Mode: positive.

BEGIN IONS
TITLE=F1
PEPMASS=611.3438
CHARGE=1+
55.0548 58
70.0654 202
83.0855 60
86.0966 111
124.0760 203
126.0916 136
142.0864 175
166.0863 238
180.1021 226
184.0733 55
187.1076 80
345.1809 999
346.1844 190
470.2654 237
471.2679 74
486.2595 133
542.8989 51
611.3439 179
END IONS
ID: C33H47N4O7+; most likely C33H46N4O7 as [M+H]+. No structure assigned. A better scan would help confirm this. Observed at 3.1 min.
Annotated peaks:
- m/z 55.0548 C4H7+
- m/z 70.0654 C4H8N+
- m/z 83.0855 C6H11+
- m/z 86.0966 C5H12N+
- m/z 124.0760 C7H10NO+
- m/z 126.0916 C7H12NO+
- m/z 142.0864 C7H12NO2+
- m/z 166.0863 C9H12NO2+
- m/z 180.1021 C10H14NO2+
- m/z 187.1076 C8H15N2O3+
- m/z 345.1809 C19H25N2O4+
- m/z 470.2654 C26H36N3O5+
- m/z 486.2595 C26H36N3O6+
- m/z 611.3439 C33H47N4O7+ (precursor)

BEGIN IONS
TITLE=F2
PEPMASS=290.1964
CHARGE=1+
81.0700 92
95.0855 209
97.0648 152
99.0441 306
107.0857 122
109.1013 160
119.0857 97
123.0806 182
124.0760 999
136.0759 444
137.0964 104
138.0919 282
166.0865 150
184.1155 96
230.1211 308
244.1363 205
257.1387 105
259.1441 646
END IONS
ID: Ion formula probably C14H28NO5+. Observed at 3.1 min.
Annotated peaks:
- m/z 81.0700 C6H9+
- m/z 95.0855 C7H11+
- m/z 97.0648 C6H9O+
- m/z 99.0441 C5H7O2+
- m/z 107.0857 C8H11+
- m/z 109.1013 C8H13+
- m/z 119.0857 C9H11+
- m/z 123.0806 C8H11O+
- m/z 137.0964 C9H13O+

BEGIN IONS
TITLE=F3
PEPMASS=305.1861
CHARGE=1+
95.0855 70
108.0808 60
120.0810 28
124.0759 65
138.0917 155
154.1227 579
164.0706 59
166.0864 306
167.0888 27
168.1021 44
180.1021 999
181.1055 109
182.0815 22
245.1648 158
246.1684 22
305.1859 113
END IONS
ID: Ion formula C17H25N2O3+; adduct and structure open. A better scan would help confirm this. Observed at 3.1 min.
Annotated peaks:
- m/z 95.0855 C7H11+
- m/z 108.0808 C7H10N+
- m/z 124.0759 C7H10NO+
- m/z 138.0917 C8H12NO+
- m/z 154.1227 C9H16NO+
- m/z 164.0706 C9H10NO2+
- m/z 166.0864 C9H12NO2+
- m/z 168.1021 C9H14NO2+
- m/z 180.1021 C10H14NO2+
- m/z 245.1648 C15H21N2O+ (C2H4O2 lost)
- m/z 305.1859 C17H25N2O3+ (precursor)
